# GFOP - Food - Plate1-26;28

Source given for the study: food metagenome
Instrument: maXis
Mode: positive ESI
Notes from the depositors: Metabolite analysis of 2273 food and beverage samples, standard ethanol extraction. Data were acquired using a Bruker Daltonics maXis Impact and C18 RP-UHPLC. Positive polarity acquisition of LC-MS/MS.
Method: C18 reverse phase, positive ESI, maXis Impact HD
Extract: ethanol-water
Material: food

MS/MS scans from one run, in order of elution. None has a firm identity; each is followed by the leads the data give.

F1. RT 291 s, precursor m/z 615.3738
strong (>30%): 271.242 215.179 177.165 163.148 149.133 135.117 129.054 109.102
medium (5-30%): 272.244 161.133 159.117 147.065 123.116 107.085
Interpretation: C32H55O11+; most likely C32H54O11 as [M+H]+. No structure assigned.
Peak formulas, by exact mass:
271.242 = C20H31+
215.179 = C16H23+
163.148 = C12H19+
161.133 = C12H17+
159.117 = C12H15+
149.133 = C11H17+
147.065 = C6H11O4+
135.117 = C10H15+
129.054 = C6H9O3+
109.102 = C8H13+
107.085 = C8H11+

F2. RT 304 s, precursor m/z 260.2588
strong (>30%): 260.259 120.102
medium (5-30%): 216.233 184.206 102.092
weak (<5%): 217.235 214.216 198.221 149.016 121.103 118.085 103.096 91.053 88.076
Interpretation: [M]+ of C15H34NO2; a weak lead is decyl-bis(2-hydroxyethyl)-methylazanium, CCCCCCCCCC[N+](C)(CCO)CCO or something close to it. Class: Organonitrogen compounds.
Peak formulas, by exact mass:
260.259 = C15H34NO2+ (precursor)
216.233 = C13H30NO+ (C2H4O lost)
214.216 = C13H28NO+ (C2H6O lost)
184.206 = C12H26N+ (C3H8O2 lost)
120.102 = C5H14NO2+
118.085 = C5H12NO2+
102.092 = C5H12NO+
88.076 = C4H10NO+
Ranked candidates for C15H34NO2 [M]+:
decyl-bis(2-hydroxyethyl)-methylazanium, CCCCCCCCCC[N+](C)(CCO)CCO, p=0.68
none of these, p=0.32

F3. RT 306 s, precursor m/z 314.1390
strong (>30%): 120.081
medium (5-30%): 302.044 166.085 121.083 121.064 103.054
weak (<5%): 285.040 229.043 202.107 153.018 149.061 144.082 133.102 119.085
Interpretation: Fragments with one fitting formula: 120.081 C8H10N+, 103.054 C8H7+. Possible markers: 120.081 (phenylalanine immonium).

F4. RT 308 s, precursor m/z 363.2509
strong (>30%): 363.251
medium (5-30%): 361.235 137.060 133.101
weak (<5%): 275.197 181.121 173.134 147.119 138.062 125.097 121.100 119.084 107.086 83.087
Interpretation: Tentative composition C20H36NaO4+.

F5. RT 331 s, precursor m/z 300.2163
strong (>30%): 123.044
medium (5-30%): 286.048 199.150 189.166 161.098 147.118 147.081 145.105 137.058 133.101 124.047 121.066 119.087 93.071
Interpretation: No annotation.

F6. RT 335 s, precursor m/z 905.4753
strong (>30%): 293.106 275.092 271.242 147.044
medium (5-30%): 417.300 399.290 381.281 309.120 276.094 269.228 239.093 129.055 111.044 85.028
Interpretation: Tentative composition C44H73O19+.
Peak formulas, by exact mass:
417.300 = C26H41O4+
399.290 = C26H39O3+
381.281 = C26H37O2+
275.092 = C15H15O5+
271.242 = C20H31+
269.228 = C20H29+
147.044 = C9H7O2+
129.055 = C6H9O3+
111.044 = C6H7O2+
85.028 = C4H5O2+

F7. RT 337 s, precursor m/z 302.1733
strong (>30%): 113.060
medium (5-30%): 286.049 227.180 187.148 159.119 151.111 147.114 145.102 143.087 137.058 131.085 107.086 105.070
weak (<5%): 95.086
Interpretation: Tentative composition C16H25NNaO3+.
Peak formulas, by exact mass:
187.148 = C14H19+
151.111 = C10H15O+
131.085 = C10H11+
113.060 = C6H9O2+
107.086 = C8H11+
105.070 = C8H9+
95.086 = C7H11+
Ranked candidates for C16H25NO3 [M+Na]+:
N-vanillyloctanamide, CCCCCCCC(=O)NCc1ccc(O)c(OC)c1, p=0.14
none of these, p=0.86

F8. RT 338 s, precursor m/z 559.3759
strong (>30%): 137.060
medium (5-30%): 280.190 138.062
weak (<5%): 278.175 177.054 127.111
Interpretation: Tentative composition C32H51N2O6+. Another ion of the same compound would help confirm this.
Peak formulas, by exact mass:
280.190 = C16H26NO3+
278.175 = C16H24NO3+

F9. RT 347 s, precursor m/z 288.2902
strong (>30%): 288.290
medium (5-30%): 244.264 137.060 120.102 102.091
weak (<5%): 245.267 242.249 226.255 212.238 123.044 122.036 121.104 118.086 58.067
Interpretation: [M]+ of C17H38NO2; a weak lead is dodecyl-bis(2-hydroxyethyl)-methylazanium, CCCCCCCCCCCC[N+](C)(CCO)CCO or something close to it. Class: Organonitrogen compounds.
Peak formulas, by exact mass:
288.290 = C17H38NO2+ (precursor)
244.264 = C15H34NO+ (C2H4O lost)
242.249 = C15H32NO+ (C2H6O lost)
212.238 = C14H30N+ (C3H8O2 lost)
120.102 = C5H14NO2+
118.086 = C5H12NO2+
102.091 = C5H12NO+
Ranked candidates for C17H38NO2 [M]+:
dodecyl-bis(2-hydroxyethyl)-methylazanium, CCCCCCCCCCCC[N+](C)(CCO)CCO, p=0.53
none of these, p=0.47

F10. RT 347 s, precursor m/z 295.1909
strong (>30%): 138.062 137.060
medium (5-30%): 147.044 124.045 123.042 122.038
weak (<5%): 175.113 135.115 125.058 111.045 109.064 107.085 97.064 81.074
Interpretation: C17H27O4+; most likely C17H26O4 as [M+H]+. No structure assigned. Class: Phenols. This scan alone may not settle the call.
Peak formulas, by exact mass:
147.044 = C9H7O2+
107.085 = C8H11+
Ranked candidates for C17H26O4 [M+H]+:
6-Gingerol, CCCCCC(O)CC(=O)CCc1ccc(O)c(OC)c1, p=0.18
none of these, p=0.82

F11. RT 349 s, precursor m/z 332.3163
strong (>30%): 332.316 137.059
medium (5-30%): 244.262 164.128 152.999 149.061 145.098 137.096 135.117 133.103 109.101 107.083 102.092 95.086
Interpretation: Tentative composition C19H42NO3+.

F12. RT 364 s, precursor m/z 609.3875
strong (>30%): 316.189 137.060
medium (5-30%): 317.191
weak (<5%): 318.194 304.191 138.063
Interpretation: Tentative composition C34H54N2NaO6+. Another ion of the same compound would help confirm this.
Peak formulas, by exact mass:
316.189 = C17H27NNaO3+
304.191 = C18H26NO3+

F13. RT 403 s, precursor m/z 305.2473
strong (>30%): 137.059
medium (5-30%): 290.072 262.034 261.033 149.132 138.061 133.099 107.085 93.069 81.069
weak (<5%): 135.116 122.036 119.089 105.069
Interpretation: C20H33O2+; most likely C20H32O2 as [M+H]+. No structure assigned.
Peak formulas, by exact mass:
149.132 = C11H17+
107.085 = C8H11+
105.069 = C8H9+
81.069 = C6H9+

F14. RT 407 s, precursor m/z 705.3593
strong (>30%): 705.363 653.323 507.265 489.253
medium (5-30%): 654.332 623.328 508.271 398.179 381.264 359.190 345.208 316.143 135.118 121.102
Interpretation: Fragments with one fitting formula: 121.102 C9H13+.

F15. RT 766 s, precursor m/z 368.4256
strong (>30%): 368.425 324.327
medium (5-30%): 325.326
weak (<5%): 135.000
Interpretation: Tentative composition C25H54N+.
